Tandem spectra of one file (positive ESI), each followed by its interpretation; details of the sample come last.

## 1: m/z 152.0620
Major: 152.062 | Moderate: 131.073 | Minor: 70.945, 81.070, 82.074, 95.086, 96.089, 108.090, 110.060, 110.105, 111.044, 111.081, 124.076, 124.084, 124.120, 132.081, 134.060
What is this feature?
No confident match or formula. Eluted at 12.1 min.

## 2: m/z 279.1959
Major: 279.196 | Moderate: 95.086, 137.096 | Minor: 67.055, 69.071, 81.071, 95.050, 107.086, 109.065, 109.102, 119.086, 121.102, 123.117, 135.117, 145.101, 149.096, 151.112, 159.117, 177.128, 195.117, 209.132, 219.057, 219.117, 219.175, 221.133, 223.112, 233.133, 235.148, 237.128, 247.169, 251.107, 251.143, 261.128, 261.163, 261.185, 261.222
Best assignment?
Ion formula probably C17H27O3+. Confidence 0.88. Eluted at 11.9 min.
Annotated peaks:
  67.055 = C5H7+
  69.071 = C5H9+
  81.071 = C6H9+
  95.050 = C6H7O+
  95.086 = C7H11+
  107.086 = C8H11+
  109.065 = C7H9O+
  109.102 = C8H13+
  119.086 = C9H11+
  121.102 = C9H13+
  123.117 = C9H15+
  135.117 = C10H15+
  137.096 = C9H13O+
  145.101 = C11H13+
  149.096 = C10H13O+
  151.112 = C10H15O+
  159.117 = C12H15+
  177.128 = C12H17O+
  195.117 = C15H15+
  209.132 = C16H17+
  219.175 = C15H23O+
  261.185 = C17H25O2+
  279.196 = C17H27O3+ precursor

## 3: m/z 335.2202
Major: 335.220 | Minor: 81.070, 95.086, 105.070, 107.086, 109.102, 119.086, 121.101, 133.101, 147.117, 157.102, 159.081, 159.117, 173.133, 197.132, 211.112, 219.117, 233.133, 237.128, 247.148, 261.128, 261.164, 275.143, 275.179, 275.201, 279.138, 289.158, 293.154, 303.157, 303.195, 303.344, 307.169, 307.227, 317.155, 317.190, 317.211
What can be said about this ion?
Ion formula probably C18H32NaO4+. Eluted at 12.3 min.

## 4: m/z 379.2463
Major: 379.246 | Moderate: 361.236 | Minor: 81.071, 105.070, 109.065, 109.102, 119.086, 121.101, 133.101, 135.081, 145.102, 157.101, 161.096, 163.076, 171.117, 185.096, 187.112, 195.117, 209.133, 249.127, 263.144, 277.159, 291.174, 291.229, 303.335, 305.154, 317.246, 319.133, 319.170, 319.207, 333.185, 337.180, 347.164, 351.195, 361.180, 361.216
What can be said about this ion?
Ion formula probably C20H36NaO5+. This scan alone may not settle the call. Eluted at 12.0 min.

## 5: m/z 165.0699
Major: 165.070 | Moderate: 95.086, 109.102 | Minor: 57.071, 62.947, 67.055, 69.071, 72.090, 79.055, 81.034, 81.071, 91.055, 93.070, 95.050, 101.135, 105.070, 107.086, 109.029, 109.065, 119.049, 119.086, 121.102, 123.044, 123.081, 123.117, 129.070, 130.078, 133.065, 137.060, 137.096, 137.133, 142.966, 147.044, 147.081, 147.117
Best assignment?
Small ions: 91.055 C7H7+, 69.071 C5H9+, 57.071 C4H9+. Eluted at 12.0 min.

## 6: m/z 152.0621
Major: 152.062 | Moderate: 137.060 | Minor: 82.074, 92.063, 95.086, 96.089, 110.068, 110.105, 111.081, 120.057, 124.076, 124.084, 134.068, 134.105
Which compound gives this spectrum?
Not annotated. Eluted at 11.8 min.

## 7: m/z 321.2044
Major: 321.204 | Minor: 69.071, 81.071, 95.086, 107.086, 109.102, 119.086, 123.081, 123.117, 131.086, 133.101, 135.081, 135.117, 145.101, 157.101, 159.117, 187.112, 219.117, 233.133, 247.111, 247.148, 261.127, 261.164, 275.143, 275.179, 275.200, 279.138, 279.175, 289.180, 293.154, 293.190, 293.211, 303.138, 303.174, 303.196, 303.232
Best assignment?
Precursor loses H2O to 303.196, CO to 293.211, CH4O to 289.180, CH2O2 to 275.200. Small ions: 145.101 C11H13+, 135.117 C10H15+, 133.101 C10H13+, 131.086 C10H11+, 123.117 C9H15+, 123.081 C8H11O+, 119.086 C9H11+, 109.102 C8H13+, 107.086 C8H11+, 95.086 C7H11+, 81.071 C6H9+, 69.071 C5H9+. Eluted at 12.1 min.

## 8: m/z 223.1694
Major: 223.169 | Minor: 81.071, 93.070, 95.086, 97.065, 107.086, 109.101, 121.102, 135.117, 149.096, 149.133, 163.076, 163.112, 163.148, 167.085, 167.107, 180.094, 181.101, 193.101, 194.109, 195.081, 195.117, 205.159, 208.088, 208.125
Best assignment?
Ion formula probably C14H23O2+. Eluted at 12.3 min.

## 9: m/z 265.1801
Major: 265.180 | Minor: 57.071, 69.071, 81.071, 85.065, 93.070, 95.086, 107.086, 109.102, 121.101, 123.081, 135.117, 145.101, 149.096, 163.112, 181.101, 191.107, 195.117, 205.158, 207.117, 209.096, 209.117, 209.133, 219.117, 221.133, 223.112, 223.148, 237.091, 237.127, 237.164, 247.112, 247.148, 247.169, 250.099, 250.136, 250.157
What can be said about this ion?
Ion formula probably C16H25O3+. Confidence 0.84. Eluted at 12.1 min.
Annotated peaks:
  57.071 = C4H9+
  69.071 = C5H9+
  81.071 = C6H9+
  85.065 = C5H9O+
  93.070 = C7H9+
  95.086 = C7H11+
  107.086 = C8H11+
  109.102 = C8H13+
  121.101 = C9H13+
  123.081 = C8H11O+
  135.117 = C10H15+
  145.101 = C11H13+
  149.096 = C10H13O+
  163.112 = C11H15O+
  181.101 = C14H13+
  191.107 = C12H15O2+
  195.117 = C15H15+
  209.117 = C12H17O3+
  247.169 = C16H23O2+
  250.157 = C15H22O3+•
  265.180 = C16H25O3+ precursor

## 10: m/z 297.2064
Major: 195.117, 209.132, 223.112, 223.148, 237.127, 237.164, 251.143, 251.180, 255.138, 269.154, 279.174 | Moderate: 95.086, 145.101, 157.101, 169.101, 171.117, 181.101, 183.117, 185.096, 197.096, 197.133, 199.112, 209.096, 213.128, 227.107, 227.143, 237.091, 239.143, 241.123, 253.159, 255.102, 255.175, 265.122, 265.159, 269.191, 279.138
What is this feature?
Ion formula probably C17H29O4+. This ion alone may not settle the call. Eluted at 12.1 min.

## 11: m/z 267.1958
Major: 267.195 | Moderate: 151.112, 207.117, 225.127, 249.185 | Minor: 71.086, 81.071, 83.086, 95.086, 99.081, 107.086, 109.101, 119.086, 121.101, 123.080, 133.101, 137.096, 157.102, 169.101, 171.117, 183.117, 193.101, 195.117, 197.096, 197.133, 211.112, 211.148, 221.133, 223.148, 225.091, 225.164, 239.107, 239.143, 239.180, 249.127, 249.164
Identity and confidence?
C16H27O3+; most likely C16H26O3 as [M+H]+. No structure assigned. Eluted at 11.9 min.

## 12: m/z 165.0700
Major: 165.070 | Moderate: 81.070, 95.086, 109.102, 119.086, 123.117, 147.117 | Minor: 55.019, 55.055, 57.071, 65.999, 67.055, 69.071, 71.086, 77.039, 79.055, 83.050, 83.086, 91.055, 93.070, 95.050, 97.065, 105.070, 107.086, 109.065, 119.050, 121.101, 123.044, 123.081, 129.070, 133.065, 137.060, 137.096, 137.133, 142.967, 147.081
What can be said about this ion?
Composition C13H9+; not identified further. Possibly formed in the source. Eluted at 11.9 min.

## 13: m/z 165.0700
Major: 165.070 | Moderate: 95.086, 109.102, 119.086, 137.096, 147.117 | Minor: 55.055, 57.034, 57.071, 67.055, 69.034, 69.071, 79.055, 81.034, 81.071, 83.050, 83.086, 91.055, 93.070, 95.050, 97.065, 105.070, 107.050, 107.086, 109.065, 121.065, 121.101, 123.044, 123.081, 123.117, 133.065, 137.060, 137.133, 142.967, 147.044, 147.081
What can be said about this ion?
Small ions: 91.055 C7H7+, 83.086 C6H11+, 69.071 C5H9+, 57.071 C4H9+, 55.055 C4H7+. Eluted at 12.2 min.

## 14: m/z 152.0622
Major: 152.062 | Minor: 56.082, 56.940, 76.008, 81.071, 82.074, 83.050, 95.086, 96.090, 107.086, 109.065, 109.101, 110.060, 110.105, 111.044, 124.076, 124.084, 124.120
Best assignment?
Not annotated. Eluted at 12.0 min.

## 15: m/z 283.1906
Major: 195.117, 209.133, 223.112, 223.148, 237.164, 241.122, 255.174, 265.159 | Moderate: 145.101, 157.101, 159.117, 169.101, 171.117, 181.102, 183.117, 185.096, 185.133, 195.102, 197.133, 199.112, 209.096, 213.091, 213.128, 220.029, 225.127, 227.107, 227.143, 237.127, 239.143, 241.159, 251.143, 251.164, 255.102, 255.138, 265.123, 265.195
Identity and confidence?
Composition C16H27O4+; not identified further. This ion alone may not settle the call. Eluted at 11.9 min.

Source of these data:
Listed for the study as a whole: Synechococcus, environmental samples
Acquired on: Orbitrap QExactive HF
Preparation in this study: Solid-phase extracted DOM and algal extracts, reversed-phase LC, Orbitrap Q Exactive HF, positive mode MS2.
Material: marine DOM
Dataset: DOM Interlab-LCMS 2021 - lab15
Keywords: DOM, Interlab Study
Repository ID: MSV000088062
